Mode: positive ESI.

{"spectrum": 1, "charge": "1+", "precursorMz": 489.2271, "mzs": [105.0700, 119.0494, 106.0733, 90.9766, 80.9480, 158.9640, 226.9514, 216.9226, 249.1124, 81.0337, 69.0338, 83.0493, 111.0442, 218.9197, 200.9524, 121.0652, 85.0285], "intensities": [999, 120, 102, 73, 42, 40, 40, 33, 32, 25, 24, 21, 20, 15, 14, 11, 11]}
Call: Best ion formula, uncertain: C30H33O6+. Another ion of the same compound would help confirm this. (p = 0.70). Retention 7.1 min.
Peak formulas, by exact mass: 105.0700 C8H9+ | 119.0494 C8H7O+

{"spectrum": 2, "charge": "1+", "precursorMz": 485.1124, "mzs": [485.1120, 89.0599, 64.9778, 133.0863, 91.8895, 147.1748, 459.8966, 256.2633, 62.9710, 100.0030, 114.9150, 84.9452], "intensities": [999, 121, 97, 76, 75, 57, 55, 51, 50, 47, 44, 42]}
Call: Ion formula C23H21F3N2NaO3S+; adduct and structure open. Another ion of the same compound would help confirm this. Retention 7.3 min.

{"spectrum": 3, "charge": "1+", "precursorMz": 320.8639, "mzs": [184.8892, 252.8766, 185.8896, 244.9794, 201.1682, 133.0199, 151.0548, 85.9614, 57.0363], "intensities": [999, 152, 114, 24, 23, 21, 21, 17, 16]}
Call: Likely inorganic or metal-containing ion. (p = 0.80). Retention 7.1 min.

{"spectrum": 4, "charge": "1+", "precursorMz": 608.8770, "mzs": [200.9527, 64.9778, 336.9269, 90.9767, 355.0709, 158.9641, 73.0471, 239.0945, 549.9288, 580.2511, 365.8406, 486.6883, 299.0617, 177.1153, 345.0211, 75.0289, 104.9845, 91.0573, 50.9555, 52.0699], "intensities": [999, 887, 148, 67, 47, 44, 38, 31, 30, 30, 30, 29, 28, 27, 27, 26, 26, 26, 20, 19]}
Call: Likely inorganic or metal-containing ion. (p = 0.80). Retention 7.0 min.

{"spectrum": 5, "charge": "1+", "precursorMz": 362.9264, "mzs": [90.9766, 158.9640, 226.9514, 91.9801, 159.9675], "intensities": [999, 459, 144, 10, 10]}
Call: Likely salt cluster ion: C5H5O10Na6+. (p = 0.94). Retention 7.3 min.

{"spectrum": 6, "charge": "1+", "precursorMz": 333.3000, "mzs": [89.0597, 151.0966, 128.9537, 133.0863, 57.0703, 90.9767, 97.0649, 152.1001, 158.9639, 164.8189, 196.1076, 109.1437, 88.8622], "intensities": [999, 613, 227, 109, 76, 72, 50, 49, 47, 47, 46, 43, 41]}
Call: [M+H]+ of C19H40O4; a weak lead is 2-[2-(2-tridecoxyethoxy)ethoxy]ethanol, CCCCCCCCCCCCCOCCOCCOCCO or something close to it. Likely class: Organooxygen compounds. (p = 0.70). Retention 7.3 min.
Peak formulas, by exact mass: 57.0703 C4H9+ | 97.0649 C6H9O+ | 151.0966 C6H15O4+
Structure candidates for C19H40O4 [M+H]+, most likely first: 2-[2-(2-tridecoxyethoxy)ethoxy]ethanol, CCCCCCCCCCCCCOCCOCCOCCO 70% | other 30%

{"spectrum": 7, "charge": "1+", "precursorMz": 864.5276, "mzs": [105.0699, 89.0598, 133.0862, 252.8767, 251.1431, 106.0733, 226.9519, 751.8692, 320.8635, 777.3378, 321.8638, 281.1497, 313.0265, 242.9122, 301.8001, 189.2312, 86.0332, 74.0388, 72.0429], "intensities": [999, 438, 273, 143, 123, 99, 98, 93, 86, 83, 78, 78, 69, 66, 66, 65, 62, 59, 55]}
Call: By mass alone: 133.0862 C6H13O3+, 105.0699 C8H9+, 89.0598 C4H9O2+. Commonly read as 133.0862 (polyethylene glycol unit), 89.0598 (polyethylene glycol unit), though other structures fit. Retention 7.1 min.

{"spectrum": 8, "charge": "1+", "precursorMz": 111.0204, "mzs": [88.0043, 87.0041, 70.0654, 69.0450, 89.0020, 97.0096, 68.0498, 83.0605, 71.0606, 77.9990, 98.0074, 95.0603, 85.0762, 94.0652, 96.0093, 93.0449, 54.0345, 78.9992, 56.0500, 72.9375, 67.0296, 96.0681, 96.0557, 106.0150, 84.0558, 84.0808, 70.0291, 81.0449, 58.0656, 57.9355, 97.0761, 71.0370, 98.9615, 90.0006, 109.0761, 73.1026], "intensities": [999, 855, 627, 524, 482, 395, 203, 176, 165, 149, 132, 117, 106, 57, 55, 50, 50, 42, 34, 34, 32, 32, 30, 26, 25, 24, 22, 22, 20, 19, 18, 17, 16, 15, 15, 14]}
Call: Not annotated. Retention 7.1 min.

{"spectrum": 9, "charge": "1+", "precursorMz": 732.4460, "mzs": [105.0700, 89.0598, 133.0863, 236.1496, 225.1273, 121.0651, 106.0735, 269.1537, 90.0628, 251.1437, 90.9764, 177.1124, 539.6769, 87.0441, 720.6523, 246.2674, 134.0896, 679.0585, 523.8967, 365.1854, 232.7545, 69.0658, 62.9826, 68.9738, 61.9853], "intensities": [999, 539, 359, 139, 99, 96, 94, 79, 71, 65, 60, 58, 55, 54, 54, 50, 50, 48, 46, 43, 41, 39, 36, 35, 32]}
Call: By mass alone: 133.0863 C6H13O3+, 121.0651 C8H9O+, 105.0700 C8H9+, 89.0598 C4H9O2+, 87.0441 C4H7O2+. Commonly read as 133.0863 (polyethylene glycol unit), 89.0598 (polyethylene glycol unit), though other structures fit. Retention 7.2 min.

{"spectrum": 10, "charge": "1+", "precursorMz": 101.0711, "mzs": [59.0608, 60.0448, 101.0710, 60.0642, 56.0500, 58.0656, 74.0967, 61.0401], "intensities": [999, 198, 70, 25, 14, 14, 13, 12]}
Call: C4H9N2O+; most likely C4H8N2O as [M+H]+. No structure assigned. (p = 0.82). Retention 7.0 min.
Peak formulas, by exact mass: 59.0608 C2H7N2+ | 60.0448 C2H6NO+ | 101.0710 precursor
Structure candidates for C4H8N2O [M+H]+, most likely first: N-(1-aminoethylidene)acetamide, CC(=O)N=C(C)N 20% | N-(methyliminomethyl)acetamide, CN=CNC(C)=O 5% | other 75%

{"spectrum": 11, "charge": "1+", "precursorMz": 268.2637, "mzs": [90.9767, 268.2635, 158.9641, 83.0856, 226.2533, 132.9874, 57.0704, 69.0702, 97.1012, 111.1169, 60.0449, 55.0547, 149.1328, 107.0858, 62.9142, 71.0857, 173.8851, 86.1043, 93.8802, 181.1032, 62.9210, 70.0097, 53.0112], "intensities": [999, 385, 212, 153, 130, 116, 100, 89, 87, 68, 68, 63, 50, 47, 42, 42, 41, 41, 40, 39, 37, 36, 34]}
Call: Best ion formula, uncertain: C17H34NO+. A better scan would help confirm this. Some main peaks are unassigned, so the spectrum may be mixed. Retention 7.2 min.

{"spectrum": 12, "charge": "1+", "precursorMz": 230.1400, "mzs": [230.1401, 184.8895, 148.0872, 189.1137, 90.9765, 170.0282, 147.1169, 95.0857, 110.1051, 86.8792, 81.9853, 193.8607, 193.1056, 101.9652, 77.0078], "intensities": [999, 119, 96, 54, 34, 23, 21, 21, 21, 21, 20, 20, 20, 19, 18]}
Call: Ion formula C12H16N5+; adduct and structure open. A better scan would help confirm this. Retention 7.2 min.

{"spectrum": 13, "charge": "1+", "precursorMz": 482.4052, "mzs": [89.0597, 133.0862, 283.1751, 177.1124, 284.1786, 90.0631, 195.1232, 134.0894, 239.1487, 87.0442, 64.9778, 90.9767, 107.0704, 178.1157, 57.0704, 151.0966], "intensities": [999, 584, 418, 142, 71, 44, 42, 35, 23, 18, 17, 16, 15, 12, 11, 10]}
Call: C25H56NO7+; most likely C25H52O7 as [M+NH4]+. No structure assigned. Likely class: Organooxygen compounds. (p = 0.89). Retention 7.2 min.
Peak formulas, by exact mass: 195.1232 C8H19O5+ | 283.1751 C12H27O7+
Structure candidates for C25H52O7 [M+NH4]+, most likely first: CCCCCCCCCCCCCOCCOCCOCCOCCOCCOCCO 27% | CCCCCCCCCCCC(C)OCCOCCOCCOCCOCCOCCO (in silico) 8% | other 65%

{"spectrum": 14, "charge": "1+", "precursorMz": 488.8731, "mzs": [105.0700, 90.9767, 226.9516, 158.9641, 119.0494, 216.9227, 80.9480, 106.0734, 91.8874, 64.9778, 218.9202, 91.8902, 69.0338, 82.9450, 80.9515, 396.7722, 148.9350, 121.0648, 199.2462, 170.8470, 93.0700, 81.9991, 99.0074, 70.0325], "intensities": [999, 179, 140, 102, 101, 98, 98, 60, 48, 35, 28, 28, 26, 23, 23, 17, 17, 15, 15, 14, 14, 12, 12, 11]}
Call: Likely inorganic or metal-containing ion. (p = 0.80). Retention 7.1 min.

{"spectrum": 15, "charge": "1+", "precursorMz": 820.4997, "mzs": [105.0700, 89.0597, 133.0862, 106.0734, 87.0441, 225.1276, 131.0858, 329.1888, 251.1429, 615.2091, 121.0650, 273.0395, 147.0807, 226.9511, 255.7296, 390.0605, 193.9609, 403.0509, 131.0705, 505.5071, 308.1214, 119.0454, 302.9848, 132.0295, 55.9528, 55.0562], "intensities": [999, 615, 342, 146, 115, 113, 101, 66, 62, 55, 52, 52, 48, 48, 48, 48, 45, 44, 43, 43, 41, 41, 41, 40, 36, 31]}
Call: By mass alone: 133.0862 C6H13O3+, 131.0858 C10H11+, 121.0650 C8H9O+, 105.0700 C8H9+, 89.0597 C4H9O2+, 87.0441 C4H7O2+. Commonly read as 133.0862 (polyethylene glycol unit), 89.0597 (polyethylene glycol unit), though other structures fit. Retention 7.1 min.

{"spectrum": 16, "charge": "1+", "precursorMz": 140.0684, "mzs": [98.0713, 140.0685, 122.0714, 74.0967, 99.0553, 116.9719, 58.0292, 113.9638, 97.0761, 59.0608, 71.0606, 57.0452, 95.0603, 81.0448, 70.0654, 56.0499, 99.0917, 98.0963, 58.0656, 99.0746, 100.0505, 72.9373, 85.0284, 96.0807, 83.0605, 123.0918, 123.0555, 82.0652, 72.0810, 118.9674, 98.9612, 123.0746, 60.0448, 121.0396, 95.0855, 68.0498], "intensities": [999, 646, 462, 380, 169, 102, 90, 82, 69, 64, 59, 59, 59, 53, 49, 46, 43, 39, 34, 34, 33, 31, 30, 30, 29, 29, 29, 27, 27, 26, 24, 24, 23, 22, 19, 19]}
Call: By mass alone: 99.0553 C4H7N2O+, 98.0713 C4H8N3+, 95.0603 C5H7N2+, 81.0448 C4H5N2+, 71.0606 C3H7N2+, 59.0608 C2H7N2+, 58.0292 C2H4NO+. Retention 7.2 min.

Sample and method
Instrument: Q Exactive
Study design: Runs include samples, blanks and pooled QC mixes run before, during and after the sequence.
Title: Laboratory UC Berkeley Metabolomics
